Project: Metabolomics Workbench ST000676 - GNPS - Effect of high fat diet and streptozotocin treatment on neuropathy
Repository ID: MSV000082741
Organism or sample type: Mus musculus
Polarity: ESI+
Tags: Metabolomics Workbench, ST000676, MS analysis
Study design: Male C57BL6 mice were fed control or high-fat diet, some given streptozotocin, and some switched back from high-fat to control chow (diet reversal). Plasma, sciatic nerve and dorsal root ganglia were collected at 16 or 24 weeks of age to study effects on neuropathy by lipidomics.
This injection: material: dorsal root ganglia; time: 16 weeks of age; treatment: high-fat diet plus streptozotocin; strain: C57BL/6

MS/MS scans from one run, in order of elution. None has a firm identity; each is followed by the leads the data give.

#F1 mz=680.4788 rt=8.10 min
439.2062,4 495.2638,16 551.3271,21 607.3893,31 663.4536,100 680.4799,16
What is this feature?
Tentatively Tris(2,4-di-tert-butylphenyl)phosphate, CC(C)(C)c1ccc(OP(=O)(Oc2ccc(C(C)(C)C)cc2C(C)(C)C)Oc2ccc(C(C)(C)C)cc2C(C)(C)C)c(C(C)(C)C)c1 (C42H63O4P, [M+NH4]+). Class: Organic phosphoric acids and derivatives.
Assigned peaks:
495.2638: C30H40O4P+
551.3271: C34H48O4P+
607.3893: C38H56O4P+
663.4536: C42H64O4P+
680.4799: precursor
Candidates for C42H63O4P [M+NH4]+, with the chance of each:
Tris(2,4-di-tert-butylphenyl)phosphate, CC(C)(C)c1ccc(OP(=O)(Oc2ccc(C(C)(C)C)cc2C(C)(C)C)Oc2ccc(C(C)(C)C)cc2C(C)(C)C)c(C(C)(C)C)c1 (61%)
tris(3,5-ditert-butylphenyl) phosphate, CC(C)(C)c1cc(OP(=O)(Oc2cc(C(C)(C)C)cc(C(C)(C)C)c2)Oc2cc(C(C)(C)C)cc(C(C)(C)C)c2)cc(C(C)(C)C)c1 (4%)
something else (35%)

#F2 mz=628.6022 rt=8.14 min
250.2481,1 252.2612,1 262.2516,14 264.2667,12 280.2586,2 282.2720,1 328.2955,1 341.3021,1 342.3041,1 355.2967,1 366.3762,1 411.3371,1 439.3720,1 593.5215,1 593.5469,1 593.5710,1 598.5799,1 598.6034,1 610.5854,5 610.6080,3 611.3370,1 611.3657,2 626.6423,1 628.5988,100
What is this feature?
The ion is C42H78NO2+. This scan alone may not settle the call.
Assigned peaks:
262.2516: C18H32N+
264.2667: C18H34N+
628.5988: precursor

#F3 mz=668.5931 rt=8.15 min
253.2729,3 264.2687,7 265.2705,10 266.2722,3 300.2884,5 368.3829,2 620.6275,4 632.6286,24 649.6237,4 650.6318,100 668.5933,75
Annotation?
The ion is C42H79NNaO3+. This ion alone may not settle the call.

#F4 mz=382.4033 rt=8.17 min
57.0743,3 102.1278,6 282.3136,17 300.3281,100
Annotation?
Tentative composition C25H52NO+.

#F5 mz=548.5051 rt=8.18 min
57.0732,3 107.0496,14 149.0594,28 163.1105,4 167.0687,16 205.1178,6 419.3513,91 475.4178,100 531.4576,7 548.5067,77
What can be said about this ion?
The ion is C35H66NO3+. Class: Fatty Acyls. This scan alone may not settle the call.
Assigned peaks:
107.0496: C7H7O+
149.0594: C9H9O2+
419.3513: C27H47O3+
548.5067: precursor

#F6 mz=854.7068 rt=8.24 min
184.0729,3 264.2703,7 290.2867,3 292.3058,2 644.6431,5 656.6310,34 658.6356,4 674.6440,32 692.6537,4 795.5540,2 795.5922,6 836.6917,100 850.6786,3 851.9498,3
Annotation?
Tentatively the lipid HexCer 44:2;O3 (C50H95NO9, [M+H]+).
Assigned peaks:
656.6310: C44H82NO2+
674.6440: C44H84NO3+
836.6917: C50H94NO8+

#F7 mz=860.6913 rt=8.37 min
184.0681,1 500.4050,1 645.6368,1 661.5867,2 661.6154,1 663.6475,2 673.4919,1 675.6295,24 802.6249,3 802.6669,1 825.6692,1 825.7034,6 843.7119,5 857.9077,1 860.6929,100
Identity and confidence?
Probably HexCer 44:2;O2, C50H95NO8, as [M+Na]+. This ion alone may not settle the call.
Assigned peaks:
661.6154: C43H81O4+
675.6295: C44H83O4+
802.6249: C47H87NaO8+•
860.6929: precursor

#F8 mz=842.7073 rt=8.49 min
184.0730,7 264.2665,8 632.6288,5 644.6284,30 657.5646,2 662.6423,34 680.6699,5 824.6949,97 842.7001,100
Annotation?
Precursor loses H2O to 824.6949, C6H12O6 to 662.6423.

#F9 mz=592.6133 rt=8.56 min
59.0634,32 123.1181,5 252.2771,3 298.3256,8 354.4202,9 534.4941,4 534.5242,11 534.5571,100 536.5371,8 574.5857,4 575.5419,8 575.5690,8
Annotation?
Reads as inorganic or metal-containing ion.

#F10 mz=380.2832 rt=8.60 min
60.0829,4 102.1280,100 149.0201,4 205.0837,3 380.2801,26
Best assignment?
Fragments with one fitting formula: 102.1280 C6H16N+. Ranked ion formulas (unconfirmed): C19H42NO4S+ (score 0.12, explains 59%).

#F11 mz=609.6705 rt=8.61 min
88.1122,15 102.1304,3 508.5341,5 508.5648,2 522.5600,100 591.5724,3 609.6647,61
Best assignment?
Reads as inorganic or metal-containing ion.

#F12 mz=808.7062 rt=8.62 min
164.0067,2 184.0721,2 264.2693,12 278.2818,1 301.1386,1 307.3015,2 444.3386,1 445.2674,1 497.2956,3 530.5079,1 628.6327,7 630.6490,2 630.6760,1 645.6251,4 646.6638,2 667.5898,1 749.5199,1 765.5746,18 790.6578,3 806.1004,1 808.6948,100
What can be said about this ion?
Tentative composition C49H94NO7+. This scan alone may not settle the call.

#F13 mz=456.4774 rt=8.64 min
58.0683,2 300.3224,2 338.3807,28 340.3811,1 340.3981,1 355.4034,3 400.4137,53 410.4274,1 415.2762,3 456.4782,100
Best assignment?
The ion is C29H62NO2+. This scan alone may not settle the call.
Assigned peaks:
400.4137: C25H54NO2+
456.4782: precursor

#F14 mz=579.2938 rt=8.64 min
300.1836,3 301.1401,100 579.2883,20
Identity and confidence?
Tentative composition C32H44NaO8+.
Assigned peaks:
301.1401: C16H22NaO4+
579.2883: precursor

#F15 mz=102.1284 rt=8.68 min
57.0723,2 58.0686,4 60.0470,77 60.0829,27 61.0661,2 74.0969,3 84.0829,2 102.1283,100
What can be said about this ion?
Tentative composition C6H16N+.

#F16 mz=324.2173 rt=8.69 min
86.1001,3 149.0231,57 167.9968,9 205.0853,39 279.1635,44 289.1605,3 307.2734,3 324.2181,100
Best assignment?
Tentative composition C18H30NO4+. This scan alone may not settle the call.

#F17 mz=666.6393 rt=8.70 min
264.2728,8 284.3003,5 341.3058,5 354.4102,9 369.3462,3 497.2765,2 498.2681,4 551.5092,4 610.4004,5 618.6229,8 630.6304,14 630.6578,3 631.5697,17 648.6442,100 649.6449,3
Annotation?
Tentative composition C42H84NO4+. This scan alone may not settle the call.

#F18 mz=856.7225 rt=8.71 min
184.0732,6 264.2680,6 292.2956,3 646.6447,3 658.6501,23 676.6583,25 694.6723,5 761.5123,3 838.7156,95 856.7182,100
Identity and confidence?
Tentatively the lipid HexCer 44:1;O3 (C50H97NO9, [M+H]+).
Assigned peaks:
264.2680: C18H34N+
658.6501: C44H84NO2+
676.6583: C44H86NO3+
694.6723: C44H88NO4+
838.7156: C50H96NO8+
856.7182: precursor

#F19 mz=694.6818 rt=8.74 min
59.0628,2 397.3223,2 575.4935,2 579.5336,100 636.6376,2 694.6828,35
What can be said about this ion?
Reads as inorganic or metal-containing ion. This scan alone may not settle the call.
